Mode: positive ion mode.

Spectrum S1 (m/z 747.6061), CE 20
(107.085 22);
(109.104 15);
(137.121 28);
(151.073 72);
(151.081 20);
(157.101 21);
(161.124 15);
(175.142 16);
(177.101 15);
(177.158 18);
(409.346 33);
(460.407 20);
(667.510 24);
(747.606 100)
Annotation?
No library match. Formula: undetermined. Fragments with one fitting formula: 157.101 C12H13+. RT 9.2 min.

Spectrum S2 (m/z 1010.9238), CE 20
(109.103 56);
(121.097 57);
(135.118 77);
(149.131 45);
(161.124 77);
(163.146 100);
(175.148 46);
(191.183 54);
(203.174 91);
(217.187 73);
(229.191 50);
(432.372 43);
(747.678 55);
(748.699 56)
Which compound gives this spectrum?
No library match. Formula: undetermined. RT 9.0 min.

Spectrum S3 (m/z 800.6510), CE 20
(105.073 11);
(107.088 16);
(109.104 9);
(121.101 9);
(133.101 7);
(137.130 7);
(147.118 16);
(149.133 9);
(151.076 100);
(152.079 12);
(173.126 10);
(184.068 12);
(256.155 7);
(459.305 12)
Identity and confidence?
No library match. Formula: undetermined. RT 4.7 min.

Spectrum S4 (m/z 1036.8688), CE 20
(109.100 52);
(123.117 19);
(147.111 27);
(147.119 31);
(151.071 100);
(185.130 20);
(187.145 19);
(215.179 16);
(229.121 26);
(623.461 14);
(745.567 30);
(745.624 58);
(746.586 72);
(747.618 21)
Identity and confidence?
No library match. Formula: undetermined. RT 7.9 min.

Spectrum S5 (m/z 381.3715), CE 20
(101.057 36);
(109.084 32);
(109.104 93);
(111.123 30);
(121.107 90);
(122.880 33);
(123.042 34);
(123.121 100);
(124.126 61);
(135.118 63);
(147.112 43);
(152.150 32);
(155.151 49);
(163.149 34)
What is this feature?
Tentative composition C25H49O2+. A better scan would help confirm this. Much of the strong signal is not assigned to this ion. RT 3.6 min.

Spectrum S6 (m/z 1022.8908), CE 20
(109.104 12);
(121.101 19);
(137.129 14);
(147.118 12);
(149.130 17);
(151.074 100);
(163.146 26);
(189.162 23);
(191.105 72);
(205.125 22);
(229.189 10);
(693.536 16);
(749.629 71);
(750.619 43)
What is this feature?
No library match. Formula: undetermined. Fragments with one fitting formula: 147.118 C11H15+. RT 8.8 min.

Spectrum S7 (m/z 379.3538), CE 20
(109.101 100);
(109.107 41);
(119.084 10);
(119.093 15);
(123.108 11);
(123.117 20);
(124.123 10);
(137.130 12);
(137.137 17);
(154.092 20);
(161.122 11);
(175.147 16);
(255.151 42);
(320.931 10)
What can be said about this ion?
Tentative composition C25H47O2+. This ion alone may not settle the call. Much of the strong signal is not assigned to this ion. RT 3.3 min.

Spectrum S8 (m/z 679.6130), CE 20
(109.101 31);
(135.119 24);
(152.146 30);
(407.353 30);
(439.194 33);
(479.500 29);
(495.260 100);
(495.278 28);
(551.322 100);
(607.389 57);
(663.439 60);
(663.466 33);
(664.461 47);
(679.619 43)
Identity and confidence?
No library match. Formula: undetermined. Fragments with one fitting formula: 109.101 C8H13+. RT 5.1 min.

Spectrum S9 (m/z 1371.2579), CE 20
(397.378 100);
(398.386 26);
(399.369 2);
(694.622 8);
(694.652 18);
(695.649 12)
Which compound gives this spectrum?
The ion is C94H164NO4+. This ion alone may not settle the call. Much of the strong signal is not assigned to this ion. RT 9.4 min.

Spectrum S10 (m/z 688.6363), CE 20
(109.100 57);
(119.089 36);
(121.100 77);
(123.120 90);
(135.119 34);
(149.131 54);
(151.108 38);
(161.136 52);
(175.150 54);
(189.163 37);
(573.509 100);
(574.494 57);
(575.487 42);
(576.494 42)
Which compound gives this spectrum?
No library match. Formula: undetermined. RT 6.8 min.

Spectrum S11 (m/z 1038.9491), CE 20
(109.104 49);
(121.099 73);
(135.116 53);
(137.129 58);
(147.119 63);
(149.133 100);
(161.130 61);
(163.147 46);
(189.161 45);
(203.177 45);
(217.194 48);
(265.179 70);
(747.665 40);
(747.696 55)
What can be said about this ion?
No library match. Formula: undetermined. RT 9.4 min.

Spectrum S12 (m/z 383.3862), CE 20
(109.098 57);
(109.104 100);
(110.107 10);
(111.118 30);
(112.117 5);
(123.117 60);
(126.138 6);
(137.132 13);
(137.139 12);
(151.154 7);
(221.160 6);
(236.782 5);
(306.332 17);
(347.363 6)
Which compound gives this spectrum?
Tentative composition C25H51O2+. A better scan would help confirm this. Much of the strong signal is not assigned to this ion. RT 3.4 min.

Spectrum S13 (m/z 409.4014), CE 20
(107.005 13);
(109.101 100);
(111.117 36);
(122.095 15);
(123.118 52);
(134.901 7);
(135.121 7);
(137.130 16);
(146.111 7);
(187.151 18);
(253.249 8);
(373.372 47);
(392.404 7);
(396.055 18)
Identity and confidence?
Tentative composition C27H53O2+. (p = 0.79). RT 3.9 min.
Peak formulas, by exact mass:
- m/z 109.101 C8H13+
- m/z 111.117 C8H15+

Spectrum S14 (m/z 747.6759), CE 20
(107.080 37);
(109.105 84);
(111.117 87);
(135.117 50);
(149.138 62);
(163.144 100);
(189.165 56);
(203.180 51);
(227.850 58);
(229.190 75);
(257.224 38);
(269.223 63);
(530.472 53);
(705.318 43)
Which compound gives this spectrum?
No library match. Formula: undetermined. Fragments with one fitting formula: 163.144 C7H19N2O2+, 111.117 C8H15+. RT 9.0 min.

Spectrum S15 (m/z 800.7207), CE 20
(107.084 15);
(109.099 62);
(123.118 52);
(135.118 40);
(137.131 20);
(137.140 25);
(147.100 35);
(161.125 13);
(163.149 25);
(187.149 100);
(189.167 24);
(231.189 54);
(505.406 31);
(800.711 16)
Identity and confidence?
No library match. Formula: undetermined. Fragments with one fitting formula: 163.149 C12H19+. RT 6.9 min.

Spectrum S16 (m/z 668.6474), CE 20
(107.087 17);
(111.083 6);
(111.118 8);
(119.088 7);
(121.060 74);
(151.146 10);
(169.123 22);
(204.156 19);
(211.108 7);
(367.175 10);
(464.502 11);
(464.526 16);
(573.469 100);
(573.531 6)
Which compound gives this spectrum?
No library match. Formula: undetermined. Fragments with one fitting formula: 169.123 C10H17O2+, 107.087 C8H11+. RT 7.1 min.

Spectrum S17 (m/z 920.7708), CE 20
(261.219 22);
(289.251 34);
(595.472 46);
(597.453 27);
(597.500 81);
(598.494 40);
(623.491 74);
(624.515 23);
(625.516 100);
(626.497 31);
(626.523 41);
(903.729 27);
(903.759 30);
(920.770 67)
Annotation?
Tentative composition C59H102NO6+. Class: Glycerolipids. (p = 0.75). RT 7.8 min.
Peak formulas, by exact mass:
- m/z 289.251 C20H33O+
- m/z 595.472 C39H63O4+
- m/z 597.453 C38H61O5+
- m/z 598.494 C39H66O4+•
- m/z 623.491 C40H65NO4+•
- m/z 624.515 C37H70NO6+
- m/z 625.516 C41H69O4+
- m/z 626.523 C41H70O4+•
- m/z 920.770 precursor

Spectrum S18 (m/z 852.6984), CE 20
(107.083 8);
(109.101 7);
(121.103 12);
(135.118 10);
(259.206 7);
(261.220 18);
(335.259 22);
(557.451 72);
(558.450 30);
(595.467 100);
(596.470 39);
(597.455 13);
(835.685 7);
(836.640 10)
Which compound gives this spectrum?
Tentative composition C54H94NO6+. A better scan would help confirm this. RT 7.2 min.

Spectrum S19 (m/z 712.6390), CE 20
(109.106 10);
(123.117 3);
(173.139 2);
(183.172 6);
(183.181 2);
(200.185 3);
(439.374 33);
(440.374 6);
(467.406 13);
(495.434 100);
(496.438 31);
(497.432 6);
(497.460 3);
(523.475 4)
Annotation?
The ion is C43H86NO6+. A better scan would help confirm this. Much of the strong signal is not assigned to this ion. RT 7.1 min.

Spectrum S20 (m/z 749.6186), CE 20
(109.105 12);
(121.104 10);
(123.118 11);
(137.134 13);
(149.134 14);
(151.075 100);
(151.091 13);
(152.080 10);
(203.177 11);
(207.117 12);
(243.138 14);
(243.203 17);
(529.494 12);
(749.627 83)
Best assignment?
Tentative composition C53H81O2+. (p = 0.75). RT 4.7 min.
Ranked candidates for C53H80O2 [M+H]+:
- Plastoquinone, CC(C)=CCCC(C)=CCCC(C)=CCCC(C)=CCCC(C)=CCCC(C)=CCCC(C)=CCCC(C)=CCCC(C)=CCC1=CC(=O)C(C)=C(C)C1=O (30%)
- CC(C)=CCCC(C)=CCCC(C)=CCCC(C)=CCCC(C)=CCCC(C)=CCCC(C)=CCCC(C)=CCCC(C)=CCCC1=CC(=O)C=C(C)C1=O (4%)
- CC(C)=CCCC(C)=CCCC(C)=CCCC(C)=CCCC(C)=CCCC=C(C)CCC(C)=CCCC(C)=CCCC(C)=CCC1=CC(=O)C(C)=C(C)C1=O (4%)
- something else (62%)
Peak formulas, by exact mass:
- m/z 151.075 C9H11O2+
- m/z 207.117 C16H15+
- m/z 243.138 C16H19O2+
- m/z 529.494 C36H65O2+
- m/z 749.627 precursor

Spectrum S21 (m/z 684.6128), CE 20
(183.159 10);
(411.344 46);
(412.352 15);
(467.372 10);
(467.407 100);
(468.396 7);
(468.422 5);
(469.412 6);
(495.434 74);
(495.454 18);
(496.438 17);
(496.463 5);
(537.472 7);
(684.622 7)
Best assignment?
The ion is C41H82NO6+. A better scan would help confirm this. RT 6.6 min.

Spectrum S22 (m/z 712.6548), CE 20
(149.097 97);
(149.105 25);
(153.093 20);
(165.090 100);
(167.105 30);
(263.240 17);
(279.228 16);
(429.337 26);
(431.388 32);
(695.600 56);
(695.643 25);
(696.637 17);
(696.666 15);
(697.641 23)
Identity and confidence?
Tentative composition C47H86NO3+. RT 8.6 min.

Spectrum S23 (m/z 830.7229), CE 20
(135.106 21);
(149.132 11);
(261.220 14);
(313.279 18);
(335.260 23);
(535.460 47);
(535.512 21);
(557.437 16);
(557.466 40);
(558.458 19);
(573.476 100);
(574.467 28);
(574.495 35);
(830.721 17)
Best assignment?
The ion is C52H96NO6+. A better scan would help confirm this. (p = 0.96). RT 7.8 min.
Peak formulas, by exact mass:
- m/z 261.220 C18H29O+
- m/z 535.460 C33H61NO4+•
- m/z 573.476 C36H63NO4+•
- m/z 574.495 C37H66O4+•
- m/z 830.721 precursor

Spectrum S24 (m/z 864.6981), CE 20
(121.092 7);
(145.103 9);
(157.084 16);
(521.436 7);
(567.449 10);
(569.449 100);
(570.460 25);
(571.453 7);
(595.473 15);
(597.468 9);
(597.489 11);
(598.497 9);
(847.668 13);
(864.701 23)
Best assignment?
The ion is C55H94NO6+. RT 7.1 min.

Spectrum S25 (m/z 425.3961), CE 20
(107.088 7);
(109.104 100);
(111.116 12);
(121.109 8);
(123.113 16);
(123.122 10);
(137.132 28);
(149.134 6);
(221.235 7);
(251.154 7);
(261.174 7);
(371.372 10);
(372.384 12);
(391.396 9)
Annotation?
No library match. Formula: undetermined. Fragments with one fitting formula: 111.116 C8H15+. RT 3.7 min.

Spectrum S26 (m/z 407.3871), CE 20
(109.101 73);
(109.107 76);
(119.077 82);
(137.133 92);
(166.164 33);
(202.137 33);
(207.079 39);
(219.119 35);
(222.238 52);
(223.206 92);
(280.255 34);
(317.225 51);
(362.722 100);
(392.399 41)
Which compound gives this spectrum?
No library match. Formula: undetermined. Fragments with one fitting formula: 137.133 C10H17+, 109.101 C8H13+. RT 3.7 min.

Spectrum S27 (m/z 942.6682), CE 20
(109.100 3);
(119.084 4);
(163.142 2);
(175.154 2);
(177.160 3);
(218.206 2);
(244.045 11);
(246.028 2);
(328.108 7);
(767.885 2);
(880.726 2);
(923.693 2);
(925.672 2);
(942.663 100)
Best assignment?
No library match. Formula: undetermined. RT 8.1 min.

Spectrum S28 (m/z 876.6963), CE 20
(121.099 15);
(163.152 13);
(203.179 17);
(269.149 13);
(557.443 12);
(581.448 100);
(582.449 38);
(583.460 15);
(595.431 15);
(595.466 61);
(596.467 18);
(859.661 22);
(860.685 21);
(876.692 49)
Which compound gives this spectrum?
Tentative composition C56H94NO6+. A better scan would help confirm this. RT 7.0 min.

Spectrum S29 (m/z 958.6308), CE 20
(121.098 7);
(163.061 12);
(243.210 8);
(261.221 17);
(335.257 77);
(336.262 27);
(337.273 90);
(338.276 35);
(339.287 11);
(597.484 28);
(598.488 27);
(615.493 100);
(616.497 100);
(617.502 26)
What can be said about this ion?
Tentatively the lipid PI 42:6 (C51H87O13P, [M+NH4]+). What was isolated is the M+2 isotope of that ion. (p = 0.61). RT 3.7 min.

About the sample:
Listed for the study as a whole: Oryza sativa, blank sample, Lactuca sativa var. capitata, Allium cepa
MS platform: Waters Xevo G2 Q-Tof
Sample: organism: Laurus nobilis; tissue: leaf
Project: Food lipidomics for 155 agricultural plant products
